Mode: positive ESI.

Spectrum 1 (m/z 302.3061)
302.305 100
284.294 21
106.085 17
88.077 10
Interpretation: Composition C18H40NO2+; not identified further. This scan alone may not settle the call. RT = 6.4 min

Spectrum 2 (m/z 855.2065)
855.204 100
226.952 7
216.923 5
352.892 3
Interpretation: Likely siloxane background ion. This scan alone may not settle the call. Estimated probability 0.93. RT = 10.9 min

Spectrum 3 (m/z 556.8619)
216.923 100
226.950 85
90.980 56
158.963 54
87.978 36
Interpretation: Likely inorganic or metal-containing ion. Estimated probability 0.65. RT = 12.3 min

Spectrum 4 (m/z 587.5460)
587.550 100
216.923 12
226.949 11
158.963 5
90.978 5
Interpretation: Likely inorganic or metal-containing ion. This scan alone may not settle the call. Estimated probability 0.78. RT = 13.0 min

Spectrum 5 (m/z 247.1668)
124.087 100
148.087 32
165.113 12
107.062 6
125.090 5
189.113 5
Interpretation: Best ion formula, uncertain: C12H19N6+. Estimated probability 0.74. RT = 13.1 min.
Peak assignments: 124.087 C6H10N3+; 148.087 C8H10N3+; 165.113 C8H13N4+; 189.113 C10H13N4+

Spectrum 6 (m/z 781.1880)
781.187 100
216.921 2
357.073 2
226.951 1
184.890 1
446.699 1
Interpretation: Likely siloxane background ion. This scan alone may not settle the call. Estimated probability 0.93. RT = 10.5 min

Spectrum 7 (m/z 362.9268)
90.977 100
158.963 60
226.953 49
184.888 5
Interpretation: Likely inorganic or metal-containing ion. Estimated probability 0.80. RT = 13.2 min

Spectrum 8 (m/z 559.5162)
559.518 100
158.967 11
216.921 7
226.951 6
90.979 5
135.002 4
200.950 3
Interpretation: Composition C34H68N2NaO2+; not identified further. This ion alone may not settle the call. RT = 11.9 min

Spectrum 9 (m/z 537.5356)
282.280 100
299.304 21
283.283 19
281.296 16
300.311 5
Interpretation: [M+H]+ of C34H68N2O2; a weak lead is N-[2-(hexadecanoylamino)ethyl]hexadecanamide, CCCCCCCCCCCCCCCC(=O)NCCNC(=O)CCCCCCCCCCCCCCC or something close to it. Class: Fatty Acyls. Estimated probability 0.68. RT = 12.0 min.
Ranked candidates for C34H68N2O2 [M+H]+: 68% N-[2-(hexadecanoylamino)ethyl]hexadecanamide, CCCCCCCCCCCCCCCC(=O)NCCNC(=O)CCCCCCCCCCCCCCC; 32% something else
Peak assignments: 281.296 C18H37N2+; 282.280 C18H36NO+; 299.304 C18H39N2O+

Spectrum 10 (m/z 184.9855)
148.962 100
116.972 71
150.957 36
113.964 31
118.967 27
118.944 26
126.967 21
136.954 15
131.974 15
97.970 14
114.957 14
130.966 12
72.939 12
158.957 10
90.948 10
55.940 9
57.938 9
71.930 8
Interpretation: Likely inorganic or metal-containing ion. Estimated probability 0.80. RT = 13.3 min

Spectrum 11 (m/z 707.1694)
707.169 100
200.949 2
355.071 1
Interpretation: Likely siloxane background ion. Estimated probability 0.95. RT = 10.0 min

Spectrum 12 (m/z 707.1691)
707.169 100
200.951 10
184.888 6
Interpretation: Likely siloxane background ion. This scan alone may not settle the call. Estimated probability 0.93. RT = 10.0 min

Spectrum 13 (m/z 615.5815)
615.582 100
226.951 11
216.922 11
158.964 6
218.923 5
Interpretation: Likely inorganic or metal-containing ion. Estimated probability 0.65. RT = 12.3 min

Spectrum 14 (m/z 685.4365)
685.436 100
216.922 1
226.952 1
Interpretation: Composition C42H63NaO4P+; not identified further. This ion alone may not settle the call. RT = 11.7 min

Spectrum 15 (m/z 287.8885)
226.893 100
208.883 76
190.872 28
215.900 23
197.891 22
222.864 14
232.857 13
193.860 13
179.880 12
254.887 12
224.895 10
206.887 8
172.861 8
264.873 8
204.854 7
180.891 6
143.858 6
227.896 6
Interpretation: Likely inorganic or metal-containing ion. Estimated probability 0.80. RT = 13.3 min

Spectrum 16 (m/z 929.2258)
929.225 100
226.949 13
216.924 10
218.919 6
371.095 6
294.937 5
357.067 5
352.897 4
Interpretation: Likely siloxane background ion. This scan alone may not settle the call. Estimated probability 0.93. RT = 11.4 min

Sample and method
Acquired on: maXis
Run type: blank
Method: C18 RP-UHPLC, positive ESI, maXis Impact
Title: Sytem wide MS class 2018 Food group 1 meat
Tags: meat, food, GFOP
MassIVE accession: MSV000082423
